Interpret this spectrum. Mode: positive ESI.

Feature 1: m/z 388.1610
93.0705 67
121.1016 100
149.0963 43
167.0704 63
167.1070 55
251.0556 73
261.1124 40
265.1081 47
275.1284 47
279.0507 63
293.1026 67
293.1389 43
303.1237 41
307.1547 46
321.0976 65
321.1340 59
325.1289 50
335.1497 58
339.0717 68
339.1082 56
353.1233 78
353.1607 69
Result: Best ion formula, uncertain: C17H26NO9+. Estimated probability 0.65. Elutes at 224 s.
Assigned peaks: 93.0705 C7H9+; 121.1016 C9H13+; 149.0963 C10H13O+; 167.0704 C9H11O3+; 167.1070 C10H15O2+; 261.1124 C15H17O4+; 265.1081 C14H17O5+; 275.1284 C16H19O4+; 293.1026 C15H17O6+; 293.1389 C16H21O5+; 321.0976 C16H17O7+; 325.1289 C16H21O7+; 339.1082 C16H19O8+; 353.1233 C17H21O8+

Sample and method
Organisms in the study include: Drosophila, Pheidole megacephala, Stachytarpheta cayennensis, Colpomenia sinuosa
Instrument: Q Exactive
Sample: material: seawater dissolved organic matter; method: C18 reverse phase, positive mode, Q Exactive; extract: methanol (100%); latitude and longitude as deposited: 21.63 N, 158.04 W
Title: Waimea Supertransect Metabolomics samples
